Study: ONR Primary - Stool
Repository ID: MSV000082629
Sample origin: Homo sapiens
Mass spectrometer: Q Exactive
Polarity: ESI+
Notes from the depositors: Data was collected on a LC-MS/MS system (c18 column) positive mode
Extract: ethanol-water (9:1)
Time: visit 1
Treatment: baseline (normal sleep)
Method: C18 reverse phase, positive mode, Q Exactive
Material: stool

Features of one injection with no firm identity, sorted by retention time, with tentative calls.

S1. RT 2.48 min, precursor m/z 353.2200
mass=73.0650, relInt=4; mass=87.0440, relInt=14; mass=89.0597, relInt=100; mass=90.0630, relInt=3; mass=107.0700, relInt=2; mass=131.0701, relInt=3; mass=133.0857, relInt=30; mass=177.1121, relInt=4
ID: Low-mass fragments fit 89.0597 C4H9O2+, 87.0440 C4H7O2+. Commonly read as 89.0597 (polyethylene glycol unit), though other structures fit. Formula: undetermined. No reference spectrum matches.

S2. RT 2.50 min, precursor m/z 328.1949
mass=59.0495, relInt=19, annotation=C3H7O+; mass=87.0440, relInt=5, annotation=C4H7O2+; mass=89.0596, relInt=93, annotation=C4H9O2+; mass=90.0629, relInt=5; mass=103.0388, relInt=3; mass=103.0751, relInt=3; mass=117.0544, relInt=100, annotation=C5H9O3+; mass=118.0575, relInt=3; mass=133.0857, relInt=39; mass=134.0887, relInt=4; mass=161.0805, relInt=7, annotation=C7H13O4+; mass=177.1122, relInt=9, annotation=C8H17O4+; mass=311.1690, relInt=10, annotation=C13H27O8+ (NH3 lost)
ID: [M+NH4]+ of C13H26O8, probably COC(=O)COCCOCCOCCOCCOCCO. Class: Carboxylic acids and derivatives.
Possible structures for C13H26O8 [M+NH4]+ (probability): COC(=O)COCCOCCOCCOCCOCCO, p=72% | none of these, p=28%

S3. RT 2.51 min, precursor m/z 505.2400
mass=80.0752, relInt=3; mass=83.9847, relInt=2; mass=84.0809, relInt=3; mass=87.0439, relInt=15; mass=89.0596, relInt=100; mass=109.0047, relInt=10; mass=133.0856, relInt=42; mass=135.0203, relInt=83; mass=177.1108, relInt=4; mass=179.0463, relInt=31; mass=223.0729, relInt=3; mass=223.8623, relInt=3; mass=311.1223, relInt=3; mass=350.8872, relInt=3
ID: Low-mass fragments fit 89.0596 C4H9O2+, 87.0439 C4H7O2+. Commonly read as 89.0596 (polyethylene glycol unit), though other structures fit. Formula: undetermined. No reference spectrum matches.

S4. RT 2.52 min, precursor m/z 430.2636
mass=59.0495, relInt=4, annotation=C3H7O+; mass=87.0440, relInt=30, annotation=C4H7O2+; mass=89.0596, relInt=73, annotation=C4H9O2+; mass=103.0388, relInt=100, annotation=C4H7O3+; mass=131.0701, relInt=14, annotation=C6H11O3+; mass=133.0857, relInt=56; mass=147.0648, relInt=13, annotation=C6H11O4+; mass=163.0968, relInt=5, annotation=C7H15O4+; mass=175.0961, relInt=8, annotation=C8H15O4+; mass=177.1121, relInt=17, annotation=C8H17O4+; mass=191.0909, relInt=8, annotation=C8H15O5+; mass=235.1178, relInt=10, annotation=C10H19O6+; mass=385.2066, relInt=25, annotation=C16H33O10+ (C2H7N lost); mass=430.2631, relInt=6, annotation=C18H40NO10+ (precursor)
ID: Tentatively CCOC(=O)COCCOCCOCCOCCOCCOCCOCCO (C18H36O10, [M+NH4]+). Class: Carboxylic acids and derivatives.
Possible structures for C18H36O10 [M+NH4]+ (probability): CCOC(=O)COCCOCCOCCOCCOCCOCCOCCO, p=69% | COC(=O)CCOCCOCCOCCOCCOCCOCCOCCO, p=5% | none of these, p=26%

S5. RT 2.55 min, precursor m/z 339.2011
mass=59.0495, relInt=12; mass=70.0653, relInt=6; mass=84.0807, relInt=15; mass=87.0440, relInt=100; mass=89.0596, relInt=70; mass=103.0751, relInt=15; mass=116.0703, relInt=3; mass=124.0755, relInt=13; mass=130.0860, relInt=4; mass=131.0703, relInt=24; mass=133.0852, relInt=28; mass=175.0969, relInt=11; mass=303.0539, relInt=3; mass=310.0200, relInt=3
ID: Low-mass fragments fit 131.0703 C6H11O3+, 124.0755 C7H10NO+, 103.0751 C5H11O2+, 89.0596 C4H9O2+, 87.0440 C4H7O2+, 84.0807 C5H10N+, 70.0653 C4H8N+, 59.0495 C3H7O+. Commonly read as 89.0596 (polyethylene glycol unit), though other structures fit. Formula: undetermined. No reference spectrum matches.

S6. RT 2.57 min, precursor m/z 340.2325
mass=59.0496, relInt=8, annotation=C3H7O+; mass=84.0810, relInt=31, annotation=C5H10N+; mass=87.0440, relInt=54, annotation=C4H7O2+; mass=89.0596, relInt=100, annotation=C4H9O2+; mass=103.0386, relInt=23, annotation=C4H7O3+; mass=116.0705, relInt=6, annotation=C5H10NO2+; mass=124.0761, relInt=5, annotation=C7H10NO+; mass=131.0698, relInt=15, annotation=C6H11O3+; mass=133.0854, relInt=52; mass=136.0758, relInt=5, annotation=C8H10NO+; mass=169.1612, relInt=5; mass=175.0958, relInt=7, annotation=C8H15O4+; mass=177.1110, relInt=6, annotation=C8H17O4+; mass=340.2327, relInt=91, annotation=C15H34NO7+ (precursor)
ID: Best ion formula, uncertain: C15H34NO7+. This ion alone may not settle the call.

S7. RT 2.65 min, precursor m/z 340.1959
mass=59.0495, relInt=19, annotation=C3H7O+; mass=87.0441, relInt=35, annotation=C4H7O2+; mass=89.0597, relInt=54, annotation=C4H9O2+; mass=103.0389, relInt=100, annotation=C4H7O3+; mass=103.0752, relInt=18, annotation=C5H11O2+; mass=131.0701, relInt=12, annotation=C6H11O3+; mass=133.0858, relInt=42; mass=147.0650, relInt=13, annotation=C6H11O4+; mass=175.0964, relInt=6, annotation=C8H15O4+; mass=177.1120, relInt=5, annotation=C8H17O4+; mass=191.0912, relInt=5, annotation=C8H15O5+; mass=207.1226, relInt=5, annotation=C9H19O5+; mass=235.1177, relInt=6, annotation=C10H19O6+; mass=340.1963, relInt=15, annotation=C14H30NO8+ (precursor)
ID: Tentatively 1,4,7,10,13,16,19-heptaoxacyclohenicosan-2-one, O=C1COCCOCCOCCOCCOCCOCCO1 (C14H26O8, [M+NH4]+).
Possible structures for C14H26O8 [M+NH4]+ (probability): 1,4,7,10,13,16,19-heptaoxacyclohenicosan-2-one, O=C1COCCOCCOCCOCCOCCOCCO1, p=64% | none of these, p=36%

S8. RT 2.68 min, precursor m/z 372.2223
mass=59.0495, relInt=22, annotation=C3H7O+; mass=87.0440, relInt=5, annotation=C4H7O2+; mass=89.0597, relInt=58, annotation=C4H9O2+; mass=90.0631, relInt=3; mass=103.0390, relInt=3; mass=117.0545, relInt=100, annotation=C5H9O3+; mass=118.0579, relInt=3; mass=133.0858, relInt=33; mass=161.0808, relInt=10, annotation=C7H13O4+; mass=177.1120, relInt=7, annotation=C8H17O4+; mass=355.1960, relInt=6, annotation=C15H31O9+ (NH3 lost)
ID: [M+NH4]+ of C15H30O9, probably COC(=O)COCCOCCOCCOCCOCCOCCO.
Possible structures for C15H30O9 [M+NH4]+ (probability): COC(=O)COCCOCCOCCOCCOCCOCCO, p=73% | O=C(O)CCOCCOCCOCCOCCOCCOCCO, p=5% | none of these, p=22%

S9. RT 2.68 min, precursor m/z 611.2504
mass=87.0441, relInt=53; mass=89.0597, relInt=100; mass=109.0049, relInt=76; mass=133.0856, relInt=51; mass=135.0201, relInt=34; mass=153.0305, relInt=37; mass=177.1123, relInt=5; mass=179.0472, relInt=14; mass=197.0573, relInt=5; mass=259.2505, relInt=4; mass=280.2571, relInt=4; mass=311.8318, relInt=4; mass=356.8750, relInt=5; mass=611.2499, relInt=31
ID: Low-mass fragments fit 89.0597 C4H9O2+, 87.0441 C4H7O2+. Commonly read as 89.0597 (polyethylene glycol unit), though other structures fit. Formula: undetermined. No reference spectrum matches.

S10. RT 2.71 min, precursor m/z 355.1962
mass=59.0495, relInt=30, annotation=C3H7O+; mass=87.0441, relInt=24, annotation=C4H7O2+; mass=88.0757, relInt=4; mass=89.0597, relInt=39, annotation=C4H9O2+; mass=103.0390, relInt=5, annotation=C4H7O3+; mass=117.0545, relInt=100, annotation=C5H9O3+; mass=124.0757, relInt=3; mass=130.0651, relInt=3; mass=133.0858, relInt=18; mass=150.0549, relInt=4; mass=152.0705, relInt=4; mass=161.0807, relInt=6, annotation=C7H13O4+; mass=177.1123, relInt=3; mass=214.1072, relInt=3
ID: Tentatively COC(=O)COCCOCCOCCOCCOCCOCCO (C15H30O9, [M+H]+). Class: Carboxylic acids and derivatives.
Possible structures for C15H30O9 [M+H]+ (probability): COC(=O)COCCOCCOCCOCCOCCOCCO, p=61% | none of these, p=39%

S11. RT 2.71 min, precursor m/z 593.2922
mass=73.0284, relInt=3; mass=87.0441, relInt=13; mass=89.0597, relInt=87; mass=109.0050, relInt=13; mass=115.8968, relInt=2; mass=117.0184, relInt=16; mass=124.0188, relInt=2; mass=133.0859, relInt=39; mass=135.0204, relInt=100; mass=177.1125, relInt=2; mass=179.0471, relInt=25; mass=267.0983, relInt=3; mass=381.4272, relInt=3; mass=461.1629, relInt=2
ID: Ranked ion formulas (unconfirmed): C29H46NaO11+ (84% of fragment height). Top candidate: [M+Na]+ of C29H46O11. Under C29H46NaO11+: fragments: 179.0471 C11H8NaO+, 117.0184 C4H5O4+, 89.0597 C4H9O2+, 87.0441 C4H7O2+. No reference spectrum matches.

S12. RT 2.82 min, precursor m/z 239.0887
mass=70.0655, relInt=7; mass=89.0597, relInt=100, annotation=C4H9O2+; mass=95.0854, relInt=3; mass=101.1089, relInt=3; mass=116.0707, relInt=20; mass=122.0607, relInt=3; mass=133.0859, relInt=32; mass=157.9061, relInt=4; mass=164.0703, relInt=13; mass=210.0439, relInt=6; mass=239.0895, relInt=17, annotation=C10H16NaO5+ (precursor)
ID: C10H16NaO5+; most likely C10H16O5 as [M+Na]+. No structure assigned. This ion alone may not settle the call.

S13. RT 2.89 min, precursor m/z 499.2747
mass=59.0496, relInt=8, annotation=C3H7O+; mass=76.9364, relInt=4; mass=87.0441, relInt=51, annotation=C4H7O2+; mass=87.9232, relInt=4; mass=89.0598, relInt=82, annotation=C4H9O2+; mass=103.0390, relInt=100, annotation=C4H7O3+; mass=116.0700, relInt=4; mass=126.1281, relInt=4; mass=131.0702, relInt=17, annotation=C6H11O3+; mass=133.0863, relInt=33; mass=147.0654, relInt=4, annotation=C6H11O4+; mass=177.1118, relInt=6, annotation=C8H17O4+; mass=182.0324, relInt=4; mass=376.1641, relInt=4
ID: C22H43O12+; most likely C22H42O12 as [M+H]+. No structure assigned.
Possible structures for C22H42O12 [M+H]+ (probability): O=C1COCCOCCOCCOCCOCCOCCOCCOCCOCCOCCO1 (in silico), p=15% | CC(C)(C)OC(=O)COCCOCCOCCOCCOCCOCCOCCOCC(=O)O, p=7% | none of these, p=78%

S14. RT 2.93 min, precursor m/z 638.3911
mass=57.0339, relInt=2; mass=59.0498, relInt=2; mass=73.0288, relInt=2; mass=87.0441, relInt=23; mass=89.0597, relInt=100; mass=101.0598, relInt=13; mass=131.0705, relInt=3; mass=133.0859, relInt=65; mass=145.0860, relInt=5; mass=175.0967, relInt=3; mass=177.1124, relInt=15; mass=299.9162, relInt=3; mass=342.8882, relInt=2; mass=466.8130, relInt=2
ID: Low-mass fragments fit 101.0598 C5H9O2+, 89.0597 C4H9O2+, 87.0441 C4H7O2+. Commonly read as 89.0597 (polyethylene glycol unit), though other structures fit. Formula: undetermined. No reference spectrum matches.

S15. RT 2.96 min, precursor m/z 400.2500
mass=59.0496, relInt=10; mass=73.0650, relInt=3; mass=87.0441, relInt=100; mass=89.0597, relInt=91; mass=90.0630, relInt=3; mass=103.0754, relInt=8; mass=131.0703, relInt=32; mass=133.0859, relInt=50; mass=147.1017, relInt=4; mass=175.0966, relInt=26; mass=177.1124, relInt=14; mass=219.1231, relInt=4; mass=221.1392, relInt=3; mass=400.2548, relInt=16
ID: Low-mass fragments fit 131.0703 C6H11O3+, 103.0754 C5H11O2+, 89.0597 C4H9O2+, 87.0441 C4H7O2+, 59.0496 C3H7O+. Commonly read as 89.0597 (polyethylene glycol unit), though other structures fit. Formula: undetermined. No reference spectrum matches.

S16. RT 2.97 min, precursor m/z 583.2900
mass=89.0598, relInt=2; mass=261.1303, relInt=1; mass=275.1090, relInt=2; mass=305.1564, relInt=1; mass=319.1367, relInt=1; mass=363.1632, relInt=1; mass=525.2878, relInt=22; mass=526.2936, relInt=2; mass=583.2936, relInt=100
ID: Ranked ion formulas (unconfirmed): C28H48NaO9S+ (100% of fragment height). Top candidate: [M+Na]+ of C28H48O9S. Under C28H48NaO9S+: fragments: 525.2878 C28H45O7S+, 363.1632 C14H28NaO9+, 89.0598 C4H9O2+. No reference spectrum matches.

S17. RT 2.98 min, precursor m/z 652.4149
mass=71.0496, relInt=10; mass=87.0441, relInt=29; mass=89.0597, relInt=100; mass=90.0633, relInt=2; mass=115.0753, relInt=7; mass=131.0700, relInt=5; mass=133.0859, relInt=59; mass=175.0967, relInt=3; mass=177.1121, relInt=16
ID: Low-mass fragments fit 131.0700 C6H11O3+, 115.0753 C6H11O2+, 89.0597 C4H9O2+, 87.0441 C4H7O2+, 71.0496 C4H7O+. Commonly read as 89.0597 (polyethylene glycol unit), though other structures fit. Formula: undetermined. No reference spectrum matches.

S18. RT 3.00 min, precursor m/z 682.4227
mass=57.0339, relInt=3; mass=75.0482, relInt=2; mass=87.0439, relInt=24, annotation=C4H7O2+; mass=89.0597, relInt=100, annotation=C4H9O2+; mass=100.8736, relInt=3; mass=101.0596, relInt=5, annotation=C5H9O2+; mass=107.0703, relInt=3; mass=131.0703, relInt=3; mass=133.0858, relInt=71; mass=177.1116, relInt=16, annotation=C8H17O4+; mass=283.7834, relInt=3
ID: C29H64NO16+; most likely C29H60O16 as [M+NH4]+. No structure assigned.
Possible structures for C29H60O16 [M+NH4]+ (probability): OCCOCCOCCOCCOCCOCCOCCOCC(O)COCCOCCOCCOCCOCCOCCO (in silico), p=9% | COC(O)COCCOCCOCCOCCOCCOCCOCCOCCOCCOCCOCCOCCOCCO, p=5% | OCCOCCOCCOCCOCCOCCOCC(O)CC(O)COCCOCCOCCOCCOCCOCCO (in silico), p=3% | none of these, p=83%

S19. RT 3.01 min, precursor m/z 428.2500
mass=70.0654, relInt=5; mass=87.0441, relInt=69, annotation=C4H7O2+; mass=89.0597, relInt=78, annotation=C4H9O2+; mass=103.0389, relInt=100, annotation=C4H7O3+; mass=115.0755, relInt=6, annotation=C6H11O2+; mass=131.0701, relInt=15, annotation=C6H11O3+; mass=133.0858, relInt=51; mass=147.0649, relInt=13, annotation=C6H11O4+; mass=154.0861, relInt=5, annotation=C8H12NO2+; mass=175.0967, relInt=6, annotation=C8H15O4+; mass=177.1123, relInt=7, annotation=C8H17O4+; mass=191.0926, relInt=5; mass=200.0376, relInt=5; mass=428.2503, relInt=8, annotation=C18H38NO10+ (precursor)
ID: C18H38NO10+; most likely C18H34O10 as [M+NH4]+. No structure assigned.
Possible structures for C18H34O10 [M+NH4]+ (probability): O=C1COCCOCCOCCOCCOCCOCCOCCOCCO1 (in silico), p=19% | none of these, p=81%

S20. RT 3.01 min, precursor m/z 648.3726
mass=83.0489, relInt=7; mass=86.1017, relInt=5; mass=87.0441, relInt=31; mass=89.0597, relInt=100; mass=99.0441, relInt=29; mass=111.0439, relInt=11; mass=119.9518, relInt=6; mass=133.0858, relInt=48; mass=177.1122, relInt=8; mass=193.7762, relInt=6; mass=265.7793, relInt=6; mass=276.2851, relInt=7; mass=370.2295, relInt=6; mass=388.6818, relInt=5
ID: Ranked ion formulas (unconfirmed): C35H54NO10+ (63% of fragment height). Top candidate: [M+NH4]+ of C35H50O10. Under C35H54NO10+: main product ions: 111.0439 C6H7O2+, 99.0441 C5H7O2+, 87.0441 C4H7O2+, 83.0489 C5H7O+. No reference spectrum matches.

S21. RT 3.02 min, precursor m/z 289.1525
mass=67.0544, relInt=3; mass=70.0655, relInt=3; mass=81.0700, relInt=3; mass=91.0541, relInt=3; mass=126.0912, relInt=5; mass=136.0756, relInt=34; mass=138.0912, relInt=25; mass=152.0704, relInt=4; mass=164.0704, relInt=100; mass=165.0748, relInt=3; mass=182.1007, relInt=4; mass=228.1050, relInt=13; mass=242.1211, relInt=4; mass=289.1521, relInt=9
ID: Low-mass fragments fit 138.0912 C8H12NO+, 136.0756 C8H10NO+. Commonly read as 136.0756 (tyrosine immonium), though other structures fit. Formula: undetermined. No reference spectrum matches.

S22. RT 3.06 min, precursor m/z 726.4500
mass=57.0340, relInt=3; mass=73.0286, relInt=3; mass=87.0441, relInt=21, annotation=C4H7O2+; mass=89.0597, relInt=100, annotation=C4H9O2+; mass=101.0600, relInt=9, annotation=C5H9O2+; mass=131.0701, relInt=6, annotation=C6H11O3+; mass=133.0859, relInt=64; mass=145.0861, relInt=5, annotation=C7H13O3+; mass=177.1119, relInt=15, annotation=C8H17O4+
ID: C31H68NO17+; most likely C31H64O17 as [M+NH4]+. No structure assigned.
Possible structures for C31H64O17 [M+NH4]+ (probability): OCCOCCOCCOCCOCCOCCOCCOCC(O)COCCOCCOCCOCCOCCOCCOCCO (in silico), p=7% | OCCOCCOCCOCCOCCOCCOCCOCCOCC(O)COCCOCCOCCOCCOCCOCCO (in silico), p=3% | none of these, p=90%

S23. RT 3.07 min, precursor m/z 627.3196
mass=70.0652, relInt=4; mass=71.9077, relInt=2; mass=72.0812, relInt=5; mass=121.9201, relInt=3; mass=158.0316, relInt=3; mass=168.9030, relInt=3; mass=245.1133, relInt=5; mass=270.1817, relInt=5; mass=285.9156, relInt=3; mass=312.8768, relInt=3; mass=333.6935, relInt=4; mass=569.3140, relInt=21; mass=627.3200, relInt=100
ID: Low-mass fragments fit 72.0812 C4H10N+, 70.0652 C4H8N+. Commonly read as 70.0652 (proline immonium), though other structures fit. Formula: undetermined. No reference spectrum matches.

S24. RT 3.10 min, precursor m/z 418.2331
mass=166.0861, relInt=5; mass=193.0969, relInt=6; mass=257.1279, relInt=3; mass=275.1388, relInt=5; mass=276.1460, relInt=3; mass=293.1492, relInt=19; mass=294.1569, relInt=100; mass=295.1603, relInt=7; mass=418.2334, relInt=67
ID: Ranked ion formulas (unconfirmed): C22H32N3O5+ (89% of fragment height). Top candidate: [M+H]+ of C22H31N3O5. Under C22H32N3O5+: fragments: 293.1492 C15H21N2O4+, 275.1388 C15H19N2O3+, 193.0969 C10H13N2O2+, 166.0861 C9H12NO2+. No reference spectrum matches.

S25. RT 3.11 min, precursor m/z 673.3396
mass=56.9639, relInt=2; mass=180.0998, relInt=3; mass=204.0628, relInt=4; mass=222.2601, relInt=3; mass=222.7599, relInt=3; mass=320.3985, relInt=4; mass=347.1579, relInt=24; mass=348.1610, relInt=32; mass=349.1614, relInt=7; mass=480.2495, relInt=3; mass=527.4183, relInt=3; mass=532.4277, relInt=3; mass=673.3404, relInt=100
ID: The ion is C28H58KO15+. This ion alone may not settle the call.

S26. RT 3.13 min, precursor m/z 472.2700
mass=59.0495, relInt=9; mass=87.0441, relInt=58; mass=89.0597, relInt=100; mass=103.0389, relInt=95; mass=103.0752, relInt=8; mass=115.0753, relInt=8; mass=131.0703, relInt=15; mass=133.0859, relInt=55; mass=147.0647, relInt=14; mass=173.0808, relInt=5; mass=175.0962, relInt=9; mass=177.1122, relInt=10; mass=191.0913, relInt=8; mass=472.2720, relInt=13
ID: Low-mass fragments fit 173.0808 C8H13O4+, 131.0703 C6H11O3+, 115.0753 C6H11O2+, 103.0752 C5H11O2+, 103.0389 C4H7O3+, 89.0597 C4H9O2+, 87.0441 C4H7O2+, 59.0495 C3H7O+. Commonly read as 89.0597 (polyethylene glycol unit), though other structures fit. Ranked ion formulas (unconfirmed): C27H38NO6+ (100% of fragment height). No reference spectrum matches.

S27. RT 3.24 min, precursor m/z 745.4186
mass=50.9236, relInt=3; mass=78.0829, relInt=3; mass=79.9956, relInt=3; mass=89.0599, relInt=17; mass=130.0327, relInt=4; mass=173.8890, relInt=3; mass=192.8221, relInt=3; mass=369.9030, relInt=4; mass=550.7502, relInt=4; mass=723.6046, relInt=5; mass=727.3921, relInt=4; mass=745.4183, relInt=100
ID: The ion is C32H66NaO17+. This ion alone may not settle the call.

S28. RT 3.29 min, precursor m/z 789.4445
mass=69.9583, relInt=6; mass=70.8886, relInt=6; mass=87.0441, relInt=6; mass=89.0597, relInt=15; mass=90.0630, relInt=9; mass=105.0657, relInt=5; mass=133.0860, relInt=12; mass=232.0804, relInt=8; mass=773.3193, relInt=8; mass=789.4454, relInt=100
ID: Best ion formula, uncertain: C34H70NaO18+. This ion alone may not settle the call.

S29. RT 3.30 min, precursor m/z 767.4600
mass=73.0651, relInt=3; mass=87.0441, relInt=22, annotation=C4H7O2+; mass=89.0597, relInt=100, annotation=C4H9O2+; mass=90.0633, relInt=3; mass=103.0389, relInt=8, annotation=C4H7O3+; mass=107.0705, relInt=3; mass=117.0910, relInt=2; mass=131.0701, relInt=5, annotation=C6H11O3+; mass=133.0859, relInt=49; mass=175.0965, relInt=3; mass=177.1121, relInt=10, annotation=C8H17O4+; mass=447.3472, relInt=2
ID: [M+H]+ of C34H70O18, probably HO-PEG17-OH, OCCOCCOCCOCCOCCOCCOCCOCCOCCOCCOCCOCCOCCOCCOCCOCCOCCO. Class: Organooxygen compounds.
Possible structures for C34H70O18 [M+H]+ (probability): HO-PEG17-OH, OCCOCCOCCOCCOCCOCCOCCOCCOCCOCCOCCOCCOCCOCCOCCOCCOCCO, p=80% | none of these, p=20%
